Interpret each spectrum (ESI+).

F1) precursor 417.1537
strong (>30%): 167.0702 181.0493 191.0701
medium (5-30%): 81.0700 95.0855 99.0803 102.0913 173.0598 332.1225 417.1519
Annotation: Best ion formula, uncertain: C22H25O8+. (p = 0.62). Eluted at 4.1 min.
Peaks:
  417.1519: C22H25O8+ precursor
  191.0701: C11H11O3+
  181.0493: C9H9O4+
  173.0598: C11H9O2+
  167.0702: C9H11O3+
  99.0803: C6H11O+
  95.0855: C7H11+
  81.0700: C6H9+

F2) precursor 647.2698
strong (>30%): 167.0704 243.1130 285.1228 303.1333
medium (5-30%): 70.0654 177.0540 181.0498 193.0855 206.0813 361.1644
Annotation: By mass alone: 167.0704 C9H11O3+, 70.0654 C4H8N+. Ranked ion formulas (unconfirmed): C34H39N4O9+ 0.10. Eluted at 3.8 min.

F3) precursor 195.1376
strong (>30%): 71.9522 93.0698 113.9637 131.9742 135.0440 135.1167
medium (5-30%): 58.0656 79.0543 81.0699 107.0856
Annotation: Composition C12H19O2+; not identified further. Possibly formed in the source. Eluted at 3.9 min.

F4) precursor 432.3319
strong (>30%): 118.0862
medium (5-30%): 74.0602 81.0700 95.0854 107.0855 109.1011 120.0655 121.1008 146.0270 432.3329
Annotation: Ranked ion formulas (unconfirmed): C23H46NO6+ 0.59. Assuming C23H46NO6+: assigned ions: 121.1008 C9H13+, 120.0655 C4H10NO3+, 118.0862 C5H12NO2+, 109.1011 C8H13+, 107.0855 C8H11+, 95.0854 C7H11+, 81.0700 C6H9+, 74.0602 C3H8NO+. Eluted at 4.0 min.

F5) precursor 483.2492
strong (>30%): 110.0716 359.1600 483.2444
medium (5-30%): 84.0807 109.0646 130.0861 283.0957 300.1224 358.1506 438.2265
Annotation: By mass alone: 130.0861 C6H12NO2+, 110.0716 C5H8N3+, 109.0646 C7H9O+, 84.0807 C5H10N+. Often a marker: 110.0716 (histidine immonium), 84.0807 (lysine or pipecolate immonium); isomers are possible. Eluted at 3.8 min.

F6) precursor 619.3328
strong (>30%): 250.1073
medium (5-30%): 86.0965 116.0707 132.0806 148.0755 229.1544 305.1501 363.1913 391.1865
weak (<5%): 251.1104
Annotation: By mass alone: 132.0806 C9H10N+, 116.0707 C5H10NO2+, 86.0965 C5H12N+. Often a marker: 86.0965 (leucine or isoleucine immonium); isomers are possible. Ranked ion formulas (unconfirmed): C31H47N4O9+ 0.08. Eluted at 3.9 min.

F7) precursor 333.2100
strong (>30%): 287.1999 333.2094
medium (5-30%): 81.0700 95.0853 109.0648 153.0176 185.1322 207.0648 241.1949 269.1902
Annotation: By mass alone: 109.0648 C7H9O+, 95.0853 C7H11+, 81.0700 C6H9+. Eluted at 4.1 min.

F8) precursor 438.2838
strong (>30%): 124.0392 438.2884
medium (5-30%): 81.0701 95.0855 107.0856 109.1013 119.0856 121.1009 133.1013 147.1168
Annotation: Ranked ion formulas (unconfirmed): C24H40NO6+ 0.86. Assuming C24H40NO6+: main product ions: 147.1168 C11H15+, 133.1013 C10H13+, 121.1009 C9H13+, 119.0856 C9H11+, 109.1013 C8H13+, 107.0856 C8H11+, 95.0855 C7H11+, 81.0701 C6H9+. Eluted at 3.7 min.

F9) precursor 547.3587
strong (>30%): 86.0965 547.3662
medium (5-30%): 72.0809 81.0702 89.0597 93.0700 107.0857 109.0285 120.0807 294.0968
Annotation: By mass alone: 120.0807 C8H10N+, 109.0285 C6H5O2+, 107.0857 C8H11+, 93.0700 C7H9+, 89.0597 C4H9O2+, 86.0965 C5H12N+, 81.0702 C6H9+, 72.0809 C4H10N+. Often a marker: 86.0965 (leucine or isoleucine immonium); isomers are possible. Eluted at 4.1 min.

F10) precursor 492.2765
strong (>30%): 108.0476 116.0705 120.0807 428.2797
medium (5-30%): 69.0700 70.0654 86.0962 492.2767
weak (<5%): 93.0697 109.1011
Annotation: Ranked ion formulas (unconfirmed): C27H42NO5S+ 0.80. The first would be C27H41NO5S as [M+H]+. Assuming C27H42NO5S+: peaks explained: 428.2797 C26H38NO4+, 120.0807 C8H10N+, 116.0705 C5H10NO2+, 109.1011 C8H13+, 108.0476 C3H10NOS+, 93.0697 C7H9+, 86.0962 C5H12N+, 70.0654 C4H8N+, 69.0700 C5H9+. Eluted at 3.8 min.

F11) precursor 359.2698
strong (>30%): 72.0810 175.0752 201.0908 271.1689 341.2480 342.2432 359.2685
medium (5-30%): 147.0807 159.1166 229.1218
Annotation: Mass differences fit NH3 to 342.2432. Ranked ion formulas (unconfirmed): C22H35N2O2+ 0.73. The first would be C22H34N2O2 as [M+H]+. Assuming C22H35N2O2+: assigned ions: 342.2432 C22H32NO2+, 271.1689 C18H23O2+, 229.1218 C15H17O2+, 201.0908 C13H13O2+, 175.0752 C11H11O2+, 159.1166 C12H15+, 147.0807 C10H11O+, 72.0810 C4H10N+. Eluted at 3.7 min.

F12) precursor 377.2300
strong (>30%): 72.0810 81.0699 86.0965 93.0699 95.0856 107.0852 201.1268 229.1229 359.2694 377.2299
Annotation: By mass alone: 107.0852 C8H11+, 95.0856 C7H11+, 93.0699 C7H9+, 86.0965 C5H12N+, 81.0699 C6H9+, 72.0810 C4H10N+. Often a marker: 86.0965 (leucine or isoleucine immonium); isomers are possible. Eluted at 4.2 min.

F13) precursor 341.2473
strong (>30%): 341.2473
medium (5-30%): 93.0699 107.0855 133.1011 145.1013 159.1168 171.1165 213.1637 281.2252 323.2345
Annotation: Composition C23H33O2+; not identified further. Likely class: Steroids and steroid derivatives. (p = 1.00). Eluted at 4.0 min.
Peaks:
  341.2473: C23H33O2+ precursor
  213.1637: C16H21+ loss of C7H12O2
  171.1165: C13H15+ loss of C10H18O2
  159.1168: C12H15+ loss of C11H18O2
  145.1013: C11H13+ loss of C12H20O2
  133.1011: C10H13+
  107.0855: C8H11+
  93.0699: C7H9+

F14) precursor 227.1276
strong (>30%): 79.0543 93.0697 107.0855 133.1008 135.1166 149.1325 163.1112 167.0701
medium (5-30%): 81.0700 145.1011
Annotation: Ion C12H19O4+, likely [M+H]+ of C12H18O4; structure open. A better scan would help confirm this. (p = 0.77). Eluted at 3.9 min.
Structure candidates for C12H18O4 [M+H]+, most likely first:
  [(2E,6E)-8-acetyloxyocta-2,6-dienyl] acetate, CC(=O)OCC=CCCC=CCOC(C)=O, p=0.07
  2-[(2E)-3,7-dimethylocta-2,6-dienoxy]-2-oxoacetic acid, CC(C)=CCCC(C)=CCOC(=O)C(=O)O, p=0.03
  other, p=0.90
Peaks:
  167.0701: C9H11O3+ loss of C3H8O
  163.1112: C11H15O+ loss of CH2O2 + H2O
  149.1325: C11H17+ loss of CH2O4
  145.1011: C11H13+ loss of CH6O4
  135.1166: C10H15+ loss of C2H4O4
  133.1008: C10H13+ loss of C2H6O4
  107.0855: C8H11+ loss of C4H8O4
  93.0697: C7H9+ loss of C5H10O4
  81.0700: C6H9+ loss of C6H10O4
  79.0543: C6H7+ loss of C6H12O4

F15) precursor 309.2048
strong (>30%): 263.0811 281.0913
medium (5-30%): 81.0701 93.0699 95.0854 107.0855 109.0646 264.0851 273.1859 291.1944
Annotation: Composition C18H29O4+; not identified further. Eluted at 3.8 min.

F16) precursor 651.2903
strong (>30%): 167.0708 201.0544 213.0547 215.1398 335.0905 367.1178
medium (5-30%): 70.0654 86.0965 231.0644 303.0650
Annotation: Best ion formula, uncertain: C35H43N2O10+. (p = 0.76). Eluted at 4.0 min.
Peaks:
  367.1178: C21H19O6+
  335.0905: C20H15O5+
  303.0650: C19H11O4+
  231.0644: C13H11O4+
  215.1398: C10H19N2O3+
  213.0547: C13H9O3+
  201.0544: C12H9O3+
  167.0708: C9H11O3+
  86.0965: C5H12N+
  70.0654: C4H8N+

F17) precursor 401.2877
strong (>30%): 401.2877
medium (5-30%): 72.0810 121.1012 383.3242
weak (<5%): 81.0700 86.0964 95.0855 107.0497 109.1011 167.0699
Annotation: By mass alone: 121.1012 C9H13+, 109.1011 C8H13+, 107.0497 C7H7O+, 95.0855 C7H11+, 86.0964 C5H12N+, 81.0700 C6H9+, 72.0810 C4H10N+. Often a marker: 86.0964 (leucine or isoleucine immonium); isomers are possible. Eluted at 3.7 min.

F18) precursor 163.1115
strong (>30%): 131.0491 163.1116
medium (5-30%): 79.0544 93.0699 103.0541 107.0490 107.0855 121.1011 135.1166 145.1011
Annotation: Composition C11H15O+; not identified further. (p = 1.00). Eluted at 3.9 min.
Peaks:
  163.1116: C11H15O+ precursor
  145.1011: C11H13+ loss of H2O
  135.1166: C10H15+ loss of CO
  121.1011: C9H13+ loss of C2H2O
  107.0855: C8H11+ loss of C3H4O
  107.0490: C7H7O+ loss of C4H8
  103.0541: C8H7+ loss of C3H8O
  93.0699: C7H9+ loss of C4H6O
  79.0544: C6H7+ loss of C5H8O

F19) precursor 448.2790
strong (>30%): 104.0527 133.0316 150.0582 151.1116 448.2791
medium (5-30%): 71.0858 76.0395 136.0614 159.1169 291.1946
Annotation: By mass alone: 159.1169 C12H15+, 151.1116 C10H15O+, 136.0614 C5H6N5+, 76.0395 C2H6NO2+, 71.0858 C5H11+. Eluted at 4.2 min.

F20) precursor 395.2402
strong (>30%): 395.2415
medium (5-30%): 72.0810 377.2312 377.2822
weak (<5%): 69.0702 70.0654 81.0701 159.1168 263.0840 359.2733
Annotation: Mass differences fit H2O to 377.2312. By mass alone: 159.1168 C12H15+, 81.0701 C6H9+, 72.0810 C4H10N+, 70.0654 C4H8N+, 69.0702 C5H9+. Often a marker: 70.0654 (proline immonium); isomers are possible. Eluted at 3.9 min.

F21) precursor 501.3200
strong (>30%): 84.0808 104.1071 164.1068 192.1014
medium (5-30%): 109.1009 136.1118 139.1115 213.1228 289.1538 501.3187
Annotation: By mass alone: 164.1068 C10H14NO+, 139.1115 C9H15O+, 136.1118 C9H14N+, 109.1009 C8H13+, 104.1071 C5H14NO+, 84.0808 C5H10N+. Often a marker: 104.1071 (choline), 84.0808 (lysine or pipecolate immonium); isomers are possible. Eluted at 4.2 min.

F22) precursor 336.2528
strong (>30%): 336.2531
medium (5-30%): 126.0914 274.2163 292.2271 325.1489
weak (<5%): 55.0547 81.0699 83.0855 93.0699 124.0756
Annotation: Ion C20H34NO3+, likely [M+H]+ of C20H33NO3; structure open. (p = 0.79). Eluted at 3.8 min.
Peaks:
  336.2531: C20H34NO3+ precursor
  292.2271: C18H30NO2+ loss of C2H4O
  274.2163: C18H28NO+ loss of C2H6O2
  126.0914: C7H12NO+
  124.0756: C7H10NO+
  93.0699: C7H9+
  83.0855: C6H11+
  81.0699: C6H9+
  55.0547: C4H7+

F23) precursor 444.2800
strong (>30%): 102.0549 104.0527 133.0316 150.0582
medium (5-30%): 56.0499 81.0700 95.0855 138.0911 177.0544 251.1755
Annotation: By mass alone: 138.0911 C8H12NO+, 102.0549 C4H8NO2+, 95.0855 C7H11+, 81.0700 C6H9+, 56.0499 C3H6N+. Eluted at 3.8 min.

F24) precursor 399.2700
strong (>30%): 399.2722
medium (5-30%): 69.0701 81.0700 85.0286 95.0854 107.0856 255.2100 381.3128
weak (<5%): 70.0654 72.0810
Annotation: By mass alone: 107.0856 C8H11+, 95.0854 C7H11+, 85.0286 C4H5O2+, 81.0700 C6H9+, 72.0810 C4H10N+, 70.0654 C4H8N+, 69.0701 C5H9+. Often a marker: 70.0654 (proline immonium); isomers are possible. Eluted at 4.1 min.

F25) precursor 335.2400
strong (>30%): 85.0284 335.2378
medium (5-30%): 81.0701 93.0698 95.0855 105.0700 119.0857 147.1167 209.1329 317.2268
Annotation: By mass alone: 147.1167 C11H15+, 119.0857 C9H11+, 105.0700 C8H9+, 95.0855 C7H11+, 93.0698 C7H9+, 85.0284 C4H5O2+, 81.0701 C6H9+. Eluted at 4.0 min.

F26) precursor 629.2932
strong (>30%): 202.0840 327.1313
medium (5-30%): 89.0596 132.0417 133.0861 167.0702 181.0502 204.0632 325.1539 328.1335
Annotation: Best ion formula, uncertain: C33H42N4NaO7+. Likely class: Tetrapyrroles and derivatives. (p = 0.80). Eluted at 4.1 min.
Peaks:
  327.1313: C16H20N2NaO4+
  325.1539: C19H21N2O3+
  204.0632: C9H11NNaO3+
  202.0840: C10H13NNaO2+
  167.0702: C9H11O3+
  132.0417: C6H7NNaO+

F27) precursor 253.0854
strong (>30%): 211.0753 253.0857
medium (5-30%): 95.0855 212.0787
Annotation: Ion C16H13O3+, likely [M+H]+ of C16H12O3; structure open. (p = 0.80). Eluted at 3.9 min.
Peaks:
  253.0857: C16H13O3+ precursor
  211.0753: C14H11O2+ loss of C2H2O

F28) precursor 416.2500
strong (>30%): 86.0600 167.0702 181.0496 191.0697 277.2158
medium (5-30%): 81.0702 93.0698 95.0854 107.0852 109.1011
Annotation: By mass alone: 109.1011 C8H13+, 107.0852 C8H11+, 95.0854 C7H11+, 93.0698 C7H9+, 86.0600 C4H8NO+, 81.0702 C6H9+. Eluted at 4.2 min.

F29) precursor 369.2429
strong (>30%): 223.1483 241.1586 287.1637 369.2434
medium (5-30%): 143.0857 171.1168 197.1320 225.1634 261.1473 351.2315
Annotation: Ion C24H33O3+, likely [M+H-2H2O]+ of C24H36O5; structure open. Likely class: Steroids and steroid derivatives. (p = 0.72). Eluted at 4.0 min.
Structure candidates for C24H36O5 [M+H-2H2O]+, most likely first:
  CC(CC(O)C(=O)O)C1CC=C2C3=C(CC(O)C21C)C1(C)CCC(O)CC1CC3 (in silico), p=0.12
  CC(CCC(=O)O)C1CC(=O)C2=C3CCC4CC(O)CCC4(C)C3CC(O)C21C, p=0.08
  other, p=0.80
Peaks:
  369.2434: C24H33O3+ precursor
  351.2315: C24H31O2+ loss of H2O
  287.1637: C18H23O3+ loss of C6H10
  241.1586: C17H21O+ loss of C7H12O2
  225.1634: C17H21+ loss of C7H12O3
  223.1483: C17H19+ loss of C7H14O3
  197.1320: C15H17+ loss of C9H16O3
  171.1168: C13H15+ loss of C11H18O3
  143.0857: C11H11+

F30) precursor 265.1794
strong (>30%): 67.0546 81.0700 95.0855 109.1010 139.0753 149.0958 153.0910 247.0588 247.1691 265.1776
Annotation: Mass differences fit H2O to 247.1691. By mass alone: 153.0910 C9H13O2+, 149.0958 C10H13O+, 109.1010 C8H13+, 95.0855 C7H11+, 81.0700 C6H9+, 67.0546 C5H7+. Eluted at 3.7 min.

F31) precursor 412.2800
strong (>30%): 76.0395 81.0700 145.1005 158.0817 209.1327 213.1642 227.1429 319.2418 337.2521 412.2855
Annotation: By mass alone: 81.0700 C6H9+, 76.0395 C2H6NO2+. Eluted at 4.0 min.

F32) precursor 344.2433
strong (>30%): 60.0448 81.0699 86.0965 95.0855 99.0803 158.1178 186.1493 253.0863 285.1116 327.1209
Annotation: Best ion formula, uncertain: C18H34NO5+. A better scan would help confirm this. (p = 0.78). Eluted at 3.7 min.
Peaks:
  186.1493: C10H20NO2+ loss of C8H14O3
  158.1178: C8H16NO2+ loss of C10H18O3
  99.0803: C6H11O+
  95.0855: C7H11+
  86.0965: C5H12N+
  81.0699: C6H9+
  60.0448: C2H6NO+

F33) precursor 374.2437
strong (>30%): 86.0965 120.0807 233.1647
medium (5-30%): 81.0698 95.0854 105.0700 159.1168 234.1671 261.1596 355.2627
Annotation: Best ion formula, uncertain: C21H32N3O3+. (p = 0.50). Eluted at 3.9 min.
Peaks:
  261.1596: C15H21N2O2+ loss of C6H11NO
  233.1647: C14H21N2O+ loss of C7H11NO2
  159.1168: C12H15+
  120.0807: C8H10N+
  105.0700: C8H9+
  95.0854: C7H11+
  86.0965: C5H12N+
  81.0698: C6H9+

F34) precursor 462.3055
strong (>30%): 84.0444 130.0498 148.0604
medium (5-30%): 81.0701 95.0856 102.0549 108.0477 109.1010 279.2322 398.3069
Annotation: Ion C23H44NO8+, likely [M+H]+ of C23H43NO8; structure open. (p = 0.79). Eluted at 3.9 min.
Structure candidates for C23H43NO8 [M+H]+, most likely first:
  O=C(O)CCC(NC(=O)CCCCCCCC(O)C(O)CCCCCCCCO)C(=O)O (in silico), p=0.15
  other, p=0.85
Peaks:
  279.2322: C18H31O2+ loss of C5H13NO6
  148.0604: C5H10NO4+
  130.0498: C5H8NO3+
  109.1010: C8H13+
  102.0549: C4H8NO2+
  95.0856: C7H11+
  84.0444: C4H6NO+
  81.0701: C6H9+

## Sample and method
Organism: Homo sapiens
MS platform: Q Exactive
Study design: A practice dataset for characterizing human fecal extracts. Feces were resuspended in different solvents (acetonitrile or methanol) at two concentrations (5 and 50), with solvent controls, blank injections, washes and a standard mix.
Preparation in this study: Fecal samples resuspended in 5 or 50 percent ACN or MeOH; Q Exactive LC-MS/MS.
Run details: extract: 5% methanol; material: feces
Title: Fecal characterization test dataset
